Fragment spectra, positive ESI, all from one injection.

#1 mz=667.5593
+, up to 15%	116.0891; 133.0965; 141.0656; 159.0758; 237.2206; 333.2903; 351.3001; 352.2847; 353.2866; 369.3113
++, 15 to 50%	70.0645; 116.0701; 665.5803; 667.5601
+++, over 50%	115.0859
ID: Likely formula C39H74N2O6 ([M+H]+, ion C39H75N2O6+). (p = 0.87). Retention time: 21.5 min.
Fragment ions: 667.5601: C39H75N2O6+ (precursor); 369.3113: C21H41N2O3+; 352.2847: C21H38NO3+; 351.3001: C21H39N2O2+; 237.2206: C16H29O+; 159.0758: C6H11N2O3+; 133.0965: C5H13N2O2+; 116.0701: C5H10NO2+; 115.0859: C5H11N2O+; 70.0645: C4H8N+
Chance of each structure for C39H74N2O6 [M+H]+: CCCCCCC=CCCCCCCCC(O)CC(=O)OC(CCCCCCCCCCCCC)CC(=O)NC(CCCN)C(=O)O (in silico) 11%; not listed 89%

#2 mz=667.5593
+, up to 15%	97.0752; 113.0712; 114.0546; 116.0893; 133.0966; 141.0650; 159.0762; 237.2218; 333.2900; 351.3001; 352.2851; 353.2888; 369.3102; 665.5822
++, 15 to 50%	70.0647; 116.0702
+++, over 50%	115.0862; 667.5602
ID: Likely formula C39H74N2O6 ([M+H]+, ion C39H75N2O6+). Likely class: Carboxylic acids and derivatives. (p = 0.88). Retention time: 21.9 min.
Fragment ions: 667.5602: C39H75N2O6+ (precursor); 369.3102: C21H41N2O3+; 352.2851: C21H38NO3+; 351.3001: C21H39N2O2+; 159.0762: C6H11N2O3+; 133.0966: C5H13N2O2+; 116.0702: C5H10NO2+; 115.0862: C5H11N2O+; 70.0647: C4H8N+
Chance of each structure for C39H74N2O6 [M+H]+: CCCCCCC=CCCCCCCCC(O)CC(=O)OC(CCCCCCCCCCCCC)CC(=O)NC(CCCN)C(=O)O (in silico) 11%; not listed 89%

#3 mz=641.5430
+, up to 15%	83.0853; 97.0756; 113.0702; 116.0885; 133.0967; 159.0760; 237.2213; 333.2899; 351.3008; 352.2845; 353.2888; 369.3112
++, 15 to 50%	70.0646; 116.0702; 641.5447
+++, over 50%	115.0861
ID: Likely formula C37H72N2O6 ([M+H]+, ion C37H73N2O6+). (p = 0.83). Retention time: 21.7 min.
Fragment ions: 641.5447: C37H73N2O6+ (precursor); 352.2845: C21H38NO3+; 351.3008: C21H39N2O2+; 333.2899: C21H37N2O+; 159.0760: C6H11N2O3+; 133.0967: C5H13N2O2+; 116.0702: C5H10NO2+; 115.0861: C5H11N2O+; 70.0646: C4H8N+

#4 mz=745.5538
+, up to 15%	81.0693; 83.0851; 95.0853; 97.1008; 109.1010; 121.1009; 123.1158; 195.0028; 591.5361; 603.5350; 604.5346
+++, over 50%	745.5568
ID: Precursor loses C2H8NO4P to 604.5346. Small ions: 121.1009 C9H13+, 109.1010 C8H13+, 97.1008 C7H13+, 95.0853 C7H11+, 83.0851 C6H11+, 81.0693 C6H9+. Retention time: 21.6 min.

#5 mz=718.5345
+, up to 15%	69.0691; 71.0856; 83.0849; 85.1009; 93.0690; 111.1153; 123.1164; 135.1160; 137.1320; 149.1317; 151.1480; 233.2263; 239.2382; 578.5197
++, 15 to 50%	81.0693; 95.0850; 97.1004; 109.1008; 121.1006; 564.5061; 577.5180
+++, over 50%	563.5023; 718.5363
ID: Probably PE 34:1, C39H76NO8P, as [M+H]+. (p = 0.82). Retention time: 21.5 min.
Fragment ions: 718.5363: C39H77NO8P+ (precursor); 577.5180: C37H69O4+ loss of C2H8NO4P; 563.5023: C36H67O4+ loss of C3H10NO4P; 233.2263: C17H29+; 151.1480: C11H19+; 149.1317: C11H17+; 137.1320: C10H17+; 135.1160: C10H15+; 123.1164: C9H15+; 121.1006: C9H13+; 111.1153: C8H15+; 109.1008: C8H13+; 97.1004: C7H13+; 95.0850: C7H11+; 93.0690: C7H9+; 85.1009: C6H13+; 83.0849: C6H11+; 81.0693: C6H9+; 71.0856: C5H11+; 69.0691: C5H9+

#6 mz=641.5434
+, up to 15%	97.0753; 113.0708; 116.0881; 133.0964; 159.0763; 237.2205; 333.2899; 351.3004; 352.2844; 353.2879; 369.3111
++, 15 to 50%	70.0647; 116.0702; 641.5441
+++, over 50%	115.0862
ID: Likely formula C37H72N2O6 ([M+H]+, ion C37H73N2O6+). Likely class: Carboxylic acids and derivatives. (p = 0.84). Retention time: 21.7 min.
Fragment ions: 641.5441: C37H73N2O6+ (precursor); 352.2844: C21H38NO3+; 351.3004: C21H39N2O2+; 159.0763: C6H11N2O3+; 133.0964: C5H13N2O2+; 116.0702: C5H10NO2+; 115.0862: C5H11N2O+; 70.0647: C4H8N+

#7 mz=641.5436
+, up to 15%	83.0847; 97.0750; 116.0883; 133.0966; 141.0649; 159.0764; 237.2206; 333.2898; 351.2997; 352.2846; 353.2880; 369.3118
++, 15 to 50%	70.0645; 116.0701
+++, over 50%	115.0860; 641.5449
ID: Likely formula C37H72N2O6 ([M+H]+, ion C37H73N2O6+). (p = 0.83). Retention time: 21.9 min.
Fragment ions: 641.5449: C37H73N2O6+ (precursor); 352.2846: C21H38NO3+; 351.2997: C21H39N2O2+; 159.0764: C6H11N2O3+; 133.0966: C5H13N2O2+; 116.0701: C5H10NO2+; 115.0860: C5H11N2O+; 70.0645: C4H8N+

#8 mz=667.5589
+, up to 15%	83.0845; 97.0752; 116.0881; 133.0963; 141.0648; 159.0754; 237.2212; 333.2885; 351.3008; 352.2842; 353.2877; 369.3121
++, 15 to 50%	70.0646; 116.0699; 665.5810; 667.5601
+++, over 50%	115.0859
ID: Likely formula C39H74N2O6 ([M+H]+, ion C39H75N2O6+). (p = 0.87). Retention time: 21.5 min.
Fragment ions: 667.5601: C39H75N2O6+ (precursor); 369.3121: C21H41N2O3+; 352.2842: C21H38NO3+; 351.3008: C21H39N2O2+; 333.2885: C21H37N2O+; 159.0754: C6H11N2O3+; 133.0963: C5H13N2O2+; 116.0699: C5H10NO2+; 115.0859: C5H11N2O+; 70.0646: C4H8N+
Chance of each structure for C39H74N2O6 [M+H]+: CCCCCCC=CCCCCCCCC(O)CC(=O)OC(CCCCCCCCCCCCC)CC(=O)NC(CCCN)C(=O)O (in silico) 11%; not listed 89%

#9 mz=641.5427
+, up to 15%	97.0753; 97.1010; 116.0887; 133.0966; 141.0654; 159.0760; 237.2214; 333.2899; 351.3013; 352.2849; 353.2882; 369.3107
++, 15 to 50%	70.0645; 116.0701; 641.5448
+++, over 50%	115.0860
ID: Likely formula C37H72N2O6 ([M+H]+, ion C37H73N2O6+). (p = 0.84). Retention time: 21.6 min.
Fragment ions: 641.5448: C37H73N2O6+ (precursor); 369.3107: C21H41N2O3+; 352.2849: C21H38NO3+; 333.2899: C21H37N2O+; 159.0760: C6H11N2O3+; 133.0966: C5H13N2O2+; 116.0701: C5H10NO2+; 115.0860: C5H11N2O+; 70.0645: C4H8N+

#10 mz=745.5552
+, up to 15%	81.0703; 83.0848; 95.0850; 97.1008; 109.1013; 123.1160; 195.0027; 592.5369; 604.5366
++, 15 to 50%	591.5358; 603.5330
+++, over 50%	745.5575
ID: Small ions: 123.1160 C9H15+, 109.1013 C8H13+, 97.1008 C7H13+, 95.0850 C7H11+, 83.0848 C6H11+, 81.0703 C6H9+. Retention time: 21.8 min.

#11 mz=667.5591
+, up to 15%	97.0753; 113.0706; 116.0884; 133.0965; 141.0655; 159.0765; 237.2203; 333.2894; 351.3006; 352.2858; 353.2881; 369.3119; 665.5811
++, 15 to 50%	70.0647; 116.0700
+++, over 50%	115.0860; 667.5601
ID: Likely formula C39H74N2O6 ([M+H]+, ion C39H75N2O6+). (p = 0.87). Retention time: 22.0 min.
Fragment ions: 667.5601: C39H75N2O6+ (precursor); 369.3119: C21H41N2O3+; 351.3006: C21H39N2O2+; 333.2894: C21H37N2O+; 159.0765: C6H11N2O3+; 133.0965: C5H13N2O2+; 116.0700: C5H10NO2+; 115.0860: C5H11N2O+; 70.0647: C4H8N+
Chance of each structure for C39H74N2O6 [M+H]+: CCCCCCC=CCCCCCCCC(O)CC(=O)OC(CCCCCCCCCCCCC)CC(=O)NC(CCCN)C(=O)O (in silico) 11%; not listed 89%

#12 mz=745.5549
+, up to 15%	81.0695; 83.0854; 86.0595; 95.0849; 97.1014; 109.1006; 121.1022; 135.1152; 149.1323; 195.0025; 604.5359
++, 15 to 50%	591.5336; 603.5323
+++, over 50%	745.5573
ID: Small ions: 149.1323 C11H17+, 109.1006 C8H13+, 97.1014 C7H13+, 95.0849 C7H11+, 86.0595 C4H8NO+, 83.0854 C6H11+, 81.0695 C6H9+. Retention time: 21.8 min.

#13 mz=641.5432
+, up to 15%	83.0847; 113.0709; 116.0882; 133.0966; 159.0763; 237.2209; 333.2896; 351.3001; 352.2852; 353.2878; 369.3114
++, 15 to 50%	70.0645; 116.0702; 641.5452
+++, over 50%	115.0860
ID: Likely formula C37H72N2O6 ([M+H]+, ion C37H73N2O6+). Likely class: Carboxylic acids and derivatives. (p = 0.84). Retention time: 22.0 min.
Fragment ions: 641.5452: C37H73N2O6+ (precursor); 352.2852: C21H38NO3+; 351.3001: C21H39N2O2+; 159.0763: C6H11N2O3+; 133.0966: C5H13N2O2+; 116.0702: C5H10NO2+; 115.0860: C5H11N2O+; 70.0645: C4H8N+

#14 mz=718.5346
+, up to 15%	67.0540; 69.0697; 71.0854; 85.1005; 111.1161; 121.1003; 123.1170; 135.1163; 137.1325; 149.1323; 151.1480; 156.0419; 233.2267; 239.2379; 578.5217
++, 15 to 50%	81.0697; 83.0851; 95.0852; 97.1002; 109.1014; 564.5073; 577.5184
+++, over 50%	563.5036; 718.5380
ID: Probably PE 34:1, C39H76NO8P, as [M+H]+. (p = 0.82). Retention time: 21.7 min.
Fragment ions: 718.5380: C39H77NO8P+ (precursor); 577.5184: C37H69O4+ loss of C2H8NO4P; 563.5036: C36H67O4+ loss of C3H10NO4P; 239.2379: C16H31O+; 233.2267: C17H29+; 156.0419: C3H11NO4P+; 151.1480: C11H19+; 149.1323: C11H17+; 137.1325: C10H17+; 135.1163: C10H15+; 123.1170: C9H15+; 121.1003: C9H13+; 111.1161: C8H15+; 109.1014: C8H13+; 97.1002: C7H13+; 95.0852: C7H11+; 85.1005: C6H13+; 83.0851: C6H11+; 81.0697: C6H9+; 71.0854: C5H11+; 69.0697: C5H9+; 67.0540: C5H7+

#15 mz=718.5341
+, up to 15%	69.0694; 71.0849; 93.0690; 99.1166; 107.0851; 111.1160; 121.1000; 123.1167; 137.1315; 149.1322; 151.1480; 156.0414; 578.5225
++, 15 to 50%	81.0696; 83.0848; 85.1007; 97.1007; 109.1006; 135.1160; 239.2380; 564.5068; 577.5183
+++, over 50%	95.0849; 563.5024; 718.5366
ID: Probably PE 34:1, C39H76NO8P, as [M+H]+. (p = 0.82). Retention time: 21.7 min.
Fragment ions: 718.5366: C39H77NO8P+ (precursor); 577.5183: C37H69O4+ loss of C2H8NO4P; 563.5024: C36H67O4+ loss of C3H10NO4P; 239.2380: C16H31O+; 156.0414: C3H11NO4P+; 151.1480: C11H19+; 149.1322: C11H17+; 137.1315: C10H17+; 135.1160: C10H15+; 123.1167: C9H15+; 121.1000: C9H13+; 111.1160: C8H15+; 109.1006: C8H13+; 107.0851: C8H11+; 99.1166: C7H15+; 97.1007: C7H13+; 95.0849: C7H11+; 93.0690: C7H9+; 85.1007: C6H13+; 83.0848: C6H11+; 81.0696: C6H9+; 71.0849: C5H11+; 69.0694: C5H9+

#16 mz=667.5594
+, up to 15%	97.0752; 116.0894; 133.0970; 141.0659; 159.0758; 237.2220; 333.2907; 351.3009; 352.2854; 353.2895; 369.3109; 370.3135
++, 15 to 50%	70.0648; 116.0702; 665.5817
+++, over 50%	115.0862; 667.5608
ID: Likely formula C39H74N2O6 ([M+H]+, ion C39H75N2O6+). Likely class: Carboxylic acids and derivatives. (p = 0.87). Retention time: 21.7 min.
Fragment ions: 667.5608: C39H75N2O6+ (precursor); 369.3109: C21H41N2O3+; 352.2854: C21H38NO3+; 333.2907: C21H37N2O+; 159.0758: C6H11N2O3+; 133.0970: C5H13N2O2+; 116.0702: C5H10NO2+; 115.0862: C5H11N2O+; 70.0648: C4H8N+
Chance of each structure for C39H74N2O6 [M+H]+: CCCCCCC=CCCCCCCCC(O)CC(=O)OC(CCCCCCCCCCCCC)CC(=O)NC(CCCN)C(=O)O (in silico) 11%; not listed 89%

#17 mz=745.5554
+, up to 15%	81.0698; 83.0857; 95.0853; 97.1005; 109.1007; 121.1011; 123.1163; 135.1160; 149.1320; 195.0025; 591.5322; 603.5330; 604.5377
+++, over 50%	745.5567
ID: Small ions: 149.1320 C11H17+, 135.1160 C10H15+, 123.1163 C9H15+, 121.1011 C9H13+, 109.1007 C8H13+, 97.1005 C7H13+, 95.0853 C7H11+, 83.0857 C6H11+, 81.0698 C6H9+. Tentative formulas, best first: C45H77O8+ (94% of fragment height). Retention time: 21.6 min.

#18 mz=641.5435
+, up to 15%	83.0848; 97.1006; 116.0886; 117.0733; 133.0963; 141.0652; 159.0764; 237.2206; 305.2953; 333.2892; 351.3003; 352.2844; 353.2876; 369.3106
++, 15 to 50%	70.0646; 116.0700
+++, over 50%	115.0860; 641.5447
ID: Likely formula C37H72N2O6 ([M+H]+, ion C37H73N2O6+). (p = 0.83). Retention time: 21.9 min.
Fragment ions: 641.5447: C37H73N2O6+ (precursor); 369.3106: C21H41N2O3+; 352.2844: C21H38NO3+; 351.3003: C21H39N2O2+; 333.2892: C21H37N2O+; 159.0764: C6H11N2O3+; 133.0963: C5H13N2O2+; 116.0700: C5H10NO2+; 115.0860: C5H11N2O+; 70.0646: C4H8N+

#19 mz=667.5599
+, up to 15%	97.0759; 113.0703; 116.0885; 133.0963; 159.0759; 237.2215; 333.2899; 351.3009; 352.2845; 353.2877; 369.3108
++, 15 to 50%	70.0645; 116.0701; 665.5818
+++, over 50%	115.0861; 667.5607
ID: Likely formula C39H74N2O6 ([M+H]+, ion C39H75N2O6+). Likely class: Carboxylic acids and derivatives. (p = 0.87). Retention time: 21.7 min.
Fragment ions: 667.5607: C39H75N2O6+ (precursor); 369.3108: C21H41N2O3+; 352.2845: C21H38NO3+; 333.2899: C21H37N2O+; 237.2215: C16H29O+; 159.0759: C6H11N2O3+; 133.0963: C5H13N2O2+; 116.0701: C5H10NO2+; 115.0861: C5H11N2O+; 70.0645: C4H8N+
Chance of each structure for C39H74N2O6 [M+H]+: CCCCCCC=CCCCCCCCC(O)CC(=O)OC(CCCCCCCCCCCCC)CC(=O)NC(CCCN)C(=O)O (in silico) 11%; not listed 89%

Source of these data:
Organism: Burkholderia cenocepacia
Mass spectrometer: impact II
Run details: medium: M9 minimal medium; extract: ethyl acetate; method: positive mode, impact II; strain: K56-2; genotype: hmgA mutant (pyomelanin-producing)
Title: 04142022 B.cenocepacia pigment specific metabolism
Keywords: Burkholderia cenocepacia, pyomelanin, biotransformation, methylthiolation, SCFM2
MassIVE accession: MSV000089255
